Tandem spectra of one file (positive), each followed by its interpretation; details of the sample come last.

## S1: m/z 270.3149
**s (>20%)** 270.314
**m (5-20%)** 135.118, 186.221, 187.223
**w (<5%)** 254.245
Composition C18H40N+; not identified further. It comes off at 672 s.

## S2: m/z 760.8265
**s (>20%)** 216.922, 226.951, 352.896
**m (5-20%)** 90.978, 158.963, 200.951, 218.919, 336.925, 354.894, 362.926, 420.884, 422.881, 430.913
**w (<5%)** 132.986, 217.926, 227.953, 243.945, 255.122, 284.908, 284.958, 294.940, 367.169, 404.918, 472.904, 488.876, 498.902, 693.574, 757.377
Probably not a sample metabolite as such: salt cluster ion, C10H10O20ClNa12+. It comes off at 672 s.

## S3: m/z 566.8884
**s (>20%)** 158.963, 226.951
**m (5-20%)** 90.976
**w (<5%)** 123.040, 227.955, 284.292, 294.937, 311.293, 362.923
Reads as inorganic or metal-containing ion. It comes off at 673 s.

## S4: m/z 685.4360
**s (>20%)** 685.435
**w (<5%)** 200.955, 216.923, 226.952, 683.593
Composition C42H63NaO4P+; not identified further. Another ion of the same compound would help confirm this. It comes off at 674 s.

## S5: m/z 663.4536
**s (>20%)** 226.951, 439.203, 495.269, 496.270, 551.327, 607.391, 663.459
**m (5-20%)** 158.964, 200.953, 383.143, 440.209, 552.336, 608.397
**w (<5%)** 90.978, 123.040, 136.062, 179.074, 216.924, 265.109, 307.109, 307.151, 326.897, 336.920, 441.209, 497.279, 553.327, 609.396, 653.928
Likely Tris(2,4-di-tert-butylphenyl)phosphate, CC(C)(C)c1ccc(OP(=O)(Oc2ccc(C(C)(C)C)cc2C(C)(C)C)Oc2ccc(C(C)(C)C)cc2C(C)(C)C)c(C(C)(C)C)c1 (C42H63O4P, [M+H]+). It comes off at 677 s.

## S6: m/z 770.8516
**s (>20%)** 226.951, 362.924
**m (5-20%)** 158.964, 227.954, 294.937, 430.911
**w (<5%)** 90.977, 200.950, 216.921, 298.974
Probably not a sample metabolite as such: salt cluster ion, C11H7O18F6Na10+. A better scan would help confirm this. It comes off at 678 s.

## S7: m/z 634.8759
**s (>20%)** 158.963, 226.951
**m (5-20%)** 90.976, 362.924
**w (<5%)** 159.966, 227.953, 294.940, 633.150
Reads as inorganic or metal-containing ion. It comes off at 683 s.

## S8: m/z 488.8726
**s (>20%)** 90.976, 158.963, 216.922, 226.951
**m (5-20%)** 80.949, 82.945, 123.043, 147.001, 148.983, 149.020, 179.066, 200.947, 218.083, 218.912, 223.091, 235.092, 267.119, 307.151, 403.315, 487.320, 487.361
Reads as inorganic or metal-containing ion. It comes off at 684 s.

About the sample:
Organism or sample type: Mus musculus
MS platform: maXis
Preparation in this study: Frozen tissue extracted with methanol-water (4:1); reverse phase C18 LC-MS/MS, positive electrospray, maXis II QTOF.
Material: colon
Medium: protein restricted
Sex: male
Latitude and longitude as deposited: 32.88 N, 117.23 W
Treatment: gavage of labeled Phe-CA
Method: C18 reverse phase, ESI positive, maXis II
Extract: methanol-water (4:1)
Project: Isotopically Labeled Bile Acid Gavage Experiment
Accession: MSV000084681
